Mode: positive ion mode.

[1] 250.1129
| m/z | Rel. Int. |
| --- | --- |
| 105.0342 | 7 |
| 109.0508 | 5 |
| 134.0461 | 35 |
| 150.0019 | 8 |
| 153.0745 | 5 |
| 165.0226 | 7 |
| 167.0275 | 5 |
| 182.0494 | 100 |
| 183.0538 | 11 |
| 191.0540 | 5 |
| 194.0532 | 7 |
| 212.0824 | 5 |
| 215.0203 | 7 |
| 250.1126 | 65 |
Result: Ion C11H16N5S+, likely [M+H]+ of C11H15N5S; structure open. This scan alone may not settle the call. (p = 0.78). Retention 3.4 min.
Assigned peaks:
  109.0508 C4H5N4+
  134.0461 C5H4N5+
  165.0226 C6H5N4S+ (loss of C5H11N)
  182.0494 C6H8N5S+ (loss of C5H8)
  250.1126 C11H16N5S+ precursor

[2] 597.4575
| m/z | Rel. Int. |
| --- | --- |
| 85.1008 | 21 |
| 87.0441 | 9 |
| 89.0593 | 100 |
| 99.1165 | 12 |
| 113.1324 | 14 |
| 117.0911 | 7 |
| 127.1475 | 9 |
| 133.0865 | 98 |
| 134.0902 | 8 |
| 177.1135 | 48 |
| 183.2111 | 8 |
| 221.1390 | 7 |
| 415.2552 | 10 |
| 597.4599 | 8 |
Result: Ion C31H65O10+, likely [M+H]+ of C31H64O10; structure open. Likely class: Organooxygen compounds. (p = 0.84). Retention 6.0 min.
Assigned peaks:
  85.1008 C6H13+
  87.0441 C4H7O2+
  89.0593 C4H9O2+
  99.1165 C7H15+
  113.1324 C8H17+
  117.0911 C6H13O2+
  127.1475 C9H19+
  133.0865 C6H13O3+
  183.2111 C13H27+
  221.1390 C10H21O5+
  415.2552 C18H39O10+
  597.4599 C31H65O10+ precursor
Candidates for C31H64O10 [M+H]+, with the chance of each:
  CCCCCCCCCCCCCOCCOCCOCCOCCOCCOCCOCCOCCOCCO (0.35)
  CCCCCCCCCCC(C)COCCOCCOCCOCCOCCOCCOCCOCCOCCO (0.04)
  CC(C)CCCCCCCCCCOCCOCCOCCOCCOCCOCCOCCOCCOCCO (0.04)
  CCCCCCCC(CCCCC)OCCOCCOCCOCCOCCOCCOCCOCCOCCO (0.03)
  not listed (0.54)

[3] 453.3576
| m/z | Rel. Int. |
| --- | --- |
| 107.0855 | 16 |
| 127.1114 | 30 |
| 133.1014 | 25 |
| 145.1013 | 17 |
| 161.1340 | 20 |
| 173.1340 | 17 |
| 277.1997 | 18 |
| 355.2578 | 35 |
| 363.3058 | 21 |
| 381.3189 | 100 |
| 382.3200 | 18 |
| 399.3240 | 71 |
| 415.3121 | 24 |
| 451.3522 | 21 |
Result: The ion is C27H49O5+. Retention 3.9 min.

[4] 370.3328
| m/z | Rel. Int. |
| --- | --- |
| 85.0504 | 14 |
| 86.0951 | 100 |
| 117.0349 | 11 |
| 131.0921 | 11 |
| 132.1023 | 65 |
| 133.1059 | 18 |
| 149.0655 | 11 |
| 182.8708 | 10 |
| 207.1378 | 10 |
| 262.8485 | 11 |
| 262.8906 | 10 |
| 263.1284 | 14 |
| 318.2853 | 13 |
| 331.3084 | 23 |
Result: The ion is C22H44NO3+. Retention 7.1 min.

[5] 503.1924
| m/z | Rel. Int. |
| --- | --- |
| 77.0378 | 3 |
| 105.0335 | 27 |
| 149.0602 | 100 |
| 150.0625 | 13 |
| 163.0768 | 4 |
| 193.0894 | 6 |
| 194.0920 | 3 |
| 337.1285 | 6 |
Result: Ion C26H31O10+, likely [M+H]+ of C26H30O10; structure open. This scan alone may not settle the call. (p = 0.73). Retention 4.8 min.
Assigned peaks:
  105.0335 C7H5O+
  149.0602 C9H9O2+
  337.1285 C17H21O7+
Candidates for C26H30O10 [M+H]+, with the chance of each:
  O=C(CCC(=O)OCCOCCOC(=O)c1ccccc1)OCCOCCOC(=O)c1ccccc1 (in silico) (0.11)
  not listed (0.89)

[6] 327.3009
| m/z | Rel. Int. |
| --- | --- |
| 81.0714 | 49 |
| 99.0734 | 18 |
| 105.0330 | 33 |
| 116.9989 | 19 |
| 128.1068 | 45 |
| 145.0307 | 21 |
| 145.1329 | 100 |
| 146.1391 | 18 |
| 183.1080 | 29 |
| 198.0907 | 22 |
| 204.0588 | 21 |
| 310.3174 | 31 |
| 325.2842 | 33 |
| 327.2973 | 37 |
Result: Ion formula probably C19H39N2O2+. Much of the strong signal is not assigned to this ion. Retention 4.9 min.

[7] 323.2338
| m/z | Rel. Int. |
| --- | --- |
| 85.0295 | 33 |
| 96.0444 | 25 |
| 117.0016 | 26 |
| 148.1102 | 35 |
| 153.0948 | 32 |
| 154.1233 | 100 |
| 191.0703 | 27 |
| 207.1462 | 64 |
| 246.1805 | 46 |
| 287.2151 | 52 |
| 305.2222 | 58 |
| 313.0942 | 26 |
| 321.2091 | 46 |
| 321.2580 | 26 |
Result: Neutral losses: H2O to 305.2222. Low-mass fragments fit 154.1233 C9H16NO+, 96.0444 C5H6NO+. No formula scored well. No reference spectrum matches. Retention 3.7 min.

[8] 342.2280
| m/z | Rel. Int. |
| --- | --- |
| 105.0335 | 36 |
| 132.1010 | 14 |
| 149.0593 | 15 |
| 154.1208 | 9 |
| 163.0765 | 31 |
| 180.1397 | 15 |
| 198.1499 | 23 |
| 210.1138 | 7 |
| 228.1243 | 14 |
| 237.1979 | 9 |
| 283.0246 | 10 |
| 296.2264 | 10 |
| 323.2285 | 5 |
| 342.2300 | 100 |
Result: Ion formula probably C18H32NO5+. (p = 0.87). Retention 3.1 min.
Assigned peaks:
  105.0335 C7H5O+
  149.0593 C9H9O2+
  163.0765 C10H11O2+
  198.1499 C11H20NO2+
  210.1138 C11H16NO3+
  228.1243 C11H18NO4+
  342.2300 C18H32NO5+ precursor

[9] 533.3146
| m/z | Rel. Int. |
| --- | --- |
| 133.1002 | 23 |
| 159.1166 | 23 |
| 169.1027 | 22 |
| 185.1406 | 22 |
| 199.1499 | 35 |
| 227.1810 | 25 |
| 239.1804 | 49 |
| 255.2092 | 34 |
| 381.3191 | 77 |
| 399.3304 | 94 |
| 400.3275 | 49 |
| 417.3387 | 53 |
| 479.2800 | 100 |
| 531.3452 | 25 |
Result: Ion C27H49O8S+, likely [M+H]+ of C27H48O8S; structure open. Retention 3.7 min.

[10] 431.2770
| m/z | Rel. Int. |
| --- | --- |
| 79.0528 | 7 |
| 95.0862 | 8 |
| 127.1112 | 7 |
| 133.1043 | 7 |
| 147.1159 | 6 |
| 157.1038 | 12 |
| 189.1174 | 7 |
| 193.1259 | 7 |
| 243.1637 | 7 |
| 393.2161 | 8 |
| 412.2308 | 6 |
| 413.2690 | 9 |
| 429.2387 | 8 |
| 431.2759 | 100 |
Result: The ion is C24H40NaO5+. This scan alone may not settle the call. Retention 3.9 min.

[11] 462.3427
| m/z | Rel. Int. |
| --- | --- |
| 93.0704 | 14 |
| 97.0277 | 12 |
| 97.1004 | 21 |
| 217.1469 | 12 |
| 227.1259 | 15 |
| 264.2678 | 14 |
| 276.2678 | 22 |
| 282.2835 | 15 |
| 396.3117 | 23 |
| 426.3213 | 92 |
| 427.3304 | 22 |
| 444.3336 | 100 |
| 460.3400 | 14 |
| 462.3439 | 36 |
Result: Ion formula probably C24H48NO7+. (p = 0.86). Retention 4.4 min.
Assigned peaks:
  93.0704 C7H9+
  97.0277 C5H5O2+
  97.1004 C7H13+
  217.1469 C14H19NO+•
  396.3117 C23H42NO4+ (loss of CH6O3)
  426.3213 C24H44NO5+ (loss of 2 H2O)
  444.3336 C24H46NO6+ (loss of H2O)

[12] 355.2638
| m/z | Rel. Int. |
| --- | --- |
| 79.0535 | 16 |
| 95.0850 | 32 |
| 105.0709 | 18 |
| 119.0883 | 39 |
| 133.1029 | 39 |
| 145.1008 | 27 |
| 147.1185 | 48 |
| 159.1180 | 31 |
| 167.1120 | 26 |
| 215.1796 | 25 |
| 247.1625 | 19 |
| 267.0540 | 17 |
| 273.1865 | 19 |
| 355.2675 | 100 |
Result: Low-mass fragments fit 145.1008 C11H13+, 95.0850 C7H11+. No formula scored well. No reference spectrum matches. Retention 4.0 min.

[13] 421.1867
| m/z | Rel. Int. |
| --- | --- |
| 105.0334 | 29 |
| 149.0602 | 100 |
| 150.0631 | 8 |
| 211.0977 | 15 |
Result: Ion formula probably C22H29O8+. (p = 0.83). Retention 3.1 min.
Assigned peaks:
  105.0334 C7H5O+
  149.0602 C9H9O2+
  211.0977 C11H15O4+
Candidates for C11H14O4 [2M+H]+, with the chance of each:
  2-(2-Hydroxyethoxy)ethyl benzoate, O=C(OCCOCCO)c1ccccc1 (0.30)
  not listed (0.70)

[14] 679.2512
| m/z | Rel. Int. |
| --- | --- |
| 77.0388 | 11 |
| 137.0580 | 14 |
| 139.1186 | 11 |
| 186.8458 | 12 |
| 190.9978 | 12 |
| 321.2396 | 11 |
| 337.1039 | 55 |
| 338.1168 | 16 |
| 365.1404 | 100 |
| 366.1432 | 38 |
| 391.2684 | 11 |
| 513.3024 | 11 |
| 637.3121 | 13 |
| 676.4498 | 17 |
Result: Low-mass fragments fit 77.0388 C6H5+. No formula scored well. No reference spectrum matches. Retention 7.1 min.

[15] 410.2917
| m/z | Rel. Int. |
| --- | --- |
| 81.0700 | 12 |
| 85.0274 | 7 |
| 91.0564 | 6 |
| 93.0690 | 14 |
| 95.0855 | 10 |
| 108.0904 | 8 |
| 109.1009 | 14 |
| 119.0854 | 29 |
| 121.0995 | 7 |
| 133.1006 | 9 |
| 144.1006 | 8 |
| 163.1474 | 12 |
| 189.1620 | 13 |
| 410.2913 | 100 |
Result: The ion is C23H40NO5+. Retention 4.1 min.

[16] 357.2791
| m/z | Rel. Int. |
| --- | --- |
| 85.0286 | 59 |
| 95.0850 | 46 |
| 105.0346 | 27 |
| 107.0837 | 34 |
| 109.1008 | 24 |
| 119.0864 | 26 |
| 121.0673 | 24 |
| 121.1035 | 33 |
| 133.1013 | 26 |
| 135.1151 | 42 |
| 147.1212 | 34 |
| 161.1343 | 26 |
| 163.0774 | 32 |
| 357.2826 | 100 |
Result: Low-mass fragments fit 133.1013 C10H13+, 119.0864 C9H11+, 109.1008 C8H13+, 95.0850 C7H11+, 85.0286 C4H5O2+. No formula scored well. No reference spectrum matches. Retention 4.2 min.

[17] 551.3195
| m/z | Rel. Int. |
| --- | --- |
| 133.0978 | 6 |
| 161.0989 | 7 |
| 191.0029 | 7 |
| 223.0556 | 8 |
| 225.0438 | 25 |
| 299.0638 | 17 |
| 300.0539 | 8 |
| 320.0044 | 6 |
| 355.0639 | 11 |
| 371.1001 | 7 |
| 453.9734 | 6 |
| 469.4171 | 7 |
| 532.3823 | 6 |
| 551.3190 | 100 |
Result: Low-mass fragments fit 133.0978 C5H13N2O2+. No formula scored well. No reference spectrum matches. Retention 7.2 min.

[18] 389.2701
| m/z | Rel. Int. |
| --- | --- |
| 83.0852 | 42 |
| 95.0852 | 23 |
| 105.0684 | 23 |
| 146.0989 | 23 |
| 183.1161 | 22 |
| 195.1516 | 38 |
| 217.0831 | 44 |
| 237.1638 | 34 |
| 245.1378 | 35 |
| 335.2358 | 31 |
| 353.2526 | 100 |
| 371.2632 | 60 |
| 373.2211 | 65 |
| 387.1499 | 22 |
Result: Ion formula probably C24H37O4+. Much of the strong signal is not assigned to this ion. Retention 3.3 min.

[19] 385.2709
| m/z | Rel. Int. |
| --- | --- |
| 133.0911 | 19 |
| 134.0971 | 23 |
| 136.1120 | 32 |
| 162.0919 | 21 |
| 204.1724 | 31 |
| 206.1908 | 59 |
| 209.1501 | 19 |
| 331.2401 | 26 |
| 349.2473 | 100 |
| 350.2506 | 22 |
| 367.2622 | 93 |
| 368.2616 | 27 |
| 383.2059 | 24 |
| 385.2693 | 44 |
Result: Ion formula probably C20H37N2O5+. Retention 3.3 min.

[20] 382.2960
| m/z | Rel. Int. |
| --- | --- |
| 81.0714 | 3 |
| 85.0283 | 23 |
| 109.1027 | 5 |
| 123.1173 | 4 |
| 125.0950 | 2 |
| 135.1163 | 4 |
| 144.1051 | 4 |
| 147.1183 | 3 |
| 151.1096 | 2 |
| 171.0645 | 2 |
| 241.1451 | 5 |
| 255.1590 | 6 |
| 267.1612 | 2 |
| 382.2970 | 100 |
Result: The ion is C22H40NO4+. This scan alone may not settle the call. (p = 0.92). Retention 4.2 min.
Assigned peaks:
  85.0283 C4H5O2+
  123.1173 C9H15+
  135.1163 C10H15+
  255.1590 C14H23O4+
  382.2970 C22H40NO4+ precursor

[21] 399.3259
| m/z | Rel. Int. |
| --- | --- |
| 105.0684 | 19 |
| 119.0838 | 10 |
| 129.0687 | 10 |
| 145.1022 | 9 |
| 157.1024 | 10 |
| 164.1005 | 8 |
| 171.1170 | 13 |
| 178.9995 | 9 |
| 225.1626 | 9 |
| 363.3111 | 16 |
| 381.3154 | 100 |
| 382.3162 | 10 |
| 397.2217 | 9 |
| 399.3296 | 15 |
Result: Ion formula probably C27H43O2+. (p = 0.86). Retention 4.0 min.
Assigned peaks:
  145.1022 C11H13+
  157.1024 C12H13+
  171.1170 C13H15+
  381.3154 C27H41O+ (loss of H2O)
  399.3296 C27H43O2+ precursor
Candidates, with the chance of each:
  Calcitriol, C=C1C(=CC=C2CCCC3(C)C2CCC3C(C)CCCC(C)(C)O)CC(O)CC1O as [M+H-H2O]+ (0.30)
  Tacalcitol, C=C1C(=CC=C2CCCC3(C)C2CCC3C(C)CCC(O)C(C)C)CC(O)CC1O as [M+H-H2O]+ (0.11)
  Secalciferol, C=C1CCC(O)CC1=CC=C1CCCC2(C)C1CCC2C(C)CCC(O)C(C)(C)O as [M+H-H2O]+ (0.09)
  CC(C)=CCCC(C)C1CCC2C3=CC=C4CC(O)CC(O)C4(C)C3CCC21C as [M+H]+ (0.04)
  not listed (0.46)

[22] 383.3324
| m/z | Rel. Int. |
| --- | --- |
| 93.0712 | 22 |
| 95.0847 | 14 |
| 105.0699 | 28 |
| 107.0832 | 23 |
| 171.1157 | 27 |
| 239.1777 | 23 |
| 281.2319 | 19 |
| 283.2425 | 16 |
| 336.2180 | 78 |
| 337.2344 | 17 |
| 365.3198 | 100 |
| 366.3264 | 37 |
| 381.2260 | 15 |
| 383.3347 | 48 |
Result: Ion formula probably C27H43O+. Retention 4.1 min.

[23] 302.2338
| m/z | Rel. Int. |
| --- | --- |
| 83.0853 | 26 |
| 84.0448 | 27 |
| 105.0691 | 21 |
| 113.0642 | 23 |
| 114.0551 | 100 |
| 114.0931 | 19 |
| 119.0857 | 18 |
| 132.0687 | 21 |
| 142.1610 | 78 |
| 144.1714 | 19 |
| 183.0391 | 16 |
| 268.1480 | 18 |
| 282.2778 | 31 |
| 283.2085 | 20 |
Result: Ion formula probably C16H32NO4+. Much of the strong signal is not assigned to this ion. Retention 4.5 min.

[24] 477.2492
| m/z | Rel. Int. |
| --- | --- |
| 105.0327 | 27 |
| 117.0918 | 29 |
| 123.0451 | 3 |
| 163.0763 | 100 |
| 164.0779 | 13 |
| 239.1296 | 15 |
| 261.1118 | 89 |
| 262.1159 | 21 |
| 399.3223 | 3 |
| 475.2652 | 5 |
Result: Ion C26H37O8+, likely [2M+H]+ of C13H18O4; structure open. Likely class: Benzene and substituted derivatives. Another ion of the same compound would help confirm this. (p = 0.85). Retention 3.6 min.
Assigned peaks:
  105.0327 C7H5O+
  117.0918 C6H13O2+
  163.0763 C10H11O2+
  261.1118 C15H17O4+

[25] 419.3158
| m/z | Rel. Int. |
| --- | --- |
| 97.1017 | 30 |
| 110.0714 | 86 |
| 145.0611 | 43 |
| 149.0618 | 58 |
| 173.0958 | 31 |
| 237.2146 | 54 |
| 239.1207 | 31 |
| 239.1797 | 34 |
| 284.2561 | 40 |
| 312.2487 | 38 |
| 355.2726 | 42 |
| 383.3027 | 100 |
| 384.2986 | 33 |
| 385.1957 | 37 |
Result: Ion formula probably C26H43O4+. This scan alone may not settle the call. Much of the strong signal is not assigned to this ion. Retention 4.9 min.

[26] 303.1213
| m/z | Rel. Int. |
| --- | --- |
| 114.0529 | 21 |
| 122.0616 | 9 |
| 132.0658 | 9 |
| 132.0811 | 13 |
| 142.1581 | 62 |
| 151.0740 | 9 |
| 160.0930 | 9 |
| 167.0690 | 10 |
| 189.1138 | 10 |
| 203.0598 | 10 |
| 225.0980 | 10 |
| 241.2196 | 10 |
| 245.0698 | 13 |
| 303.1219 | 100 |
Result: Ion formula probably C15H20NaO5+. This scan alone may not settle the call. Retention 4.4 min.

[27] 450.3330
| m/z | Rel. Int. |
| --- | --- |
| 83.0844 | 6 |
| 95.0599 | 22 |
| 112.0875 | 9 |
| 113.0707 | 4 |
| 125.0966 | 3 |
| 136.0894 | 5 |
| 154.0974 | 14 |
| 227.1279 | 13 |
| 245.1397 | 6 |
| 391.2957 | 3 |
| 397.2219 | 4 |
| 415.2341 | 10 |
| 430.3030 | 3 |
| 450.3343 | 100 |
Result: Low-mass fragments fit 154.0974 C7H12N3O+, 125.0966 C8H13O+, 113.0707 C5H9N2O+, 95.0599 C5H7N2+. Tentative formulas, best first: C25H44N3O4+, score 0.10. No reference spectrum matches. Retention 3.6 min.

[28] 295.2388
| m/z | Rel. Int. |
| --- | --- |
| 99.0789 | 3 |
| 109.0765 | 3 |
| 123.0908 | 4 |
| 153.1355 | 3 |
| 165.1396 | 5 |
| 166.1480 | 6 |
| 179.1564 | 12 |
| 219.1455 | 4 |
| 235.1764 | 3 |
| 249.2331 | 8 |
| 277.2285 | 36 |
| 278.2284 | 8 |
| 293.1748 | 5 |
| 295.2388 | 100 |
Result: Ion C17H31N2O2+, likely [M+H]+ of C17H30N2O2; structure open. (p = 0.78). Retention 3.3 min.
Assigned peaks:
  109.0765 C6H9N2+
  165.1396 C10H17N2+
  249.2331 C16H29N2+ (loss of CH2O2)
  277.2285 C17H29N2O+ (loss of H2O)
  295.2388 C17H31N2O2+ precursor

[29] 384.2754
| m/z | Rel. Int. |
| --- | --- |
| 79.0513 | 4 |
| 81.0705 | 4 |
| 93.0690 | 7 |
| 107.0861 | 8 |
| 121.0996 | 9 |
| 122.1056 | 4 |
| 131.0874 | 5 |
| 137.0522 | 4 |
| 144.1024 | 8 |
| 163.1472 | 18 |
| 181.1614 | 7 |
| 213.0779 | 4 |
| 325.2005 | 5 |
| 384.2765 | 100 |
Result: Ion formula probably C21H38NO5+. Retention 3.7 min.

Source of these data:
Sample origin: Homo sapiens
Acquired on: maXis
Study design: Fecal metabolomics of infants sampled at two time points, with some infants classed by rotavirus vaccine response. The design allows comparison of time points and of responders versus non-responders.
Recent antibiotic use: <1 month
Extract: ethanol extraction
Material: stool
Clinical group: rotavirus vaccine non-responder
Title: CMI - UVA Fecal Metabolomics 10.11.2018
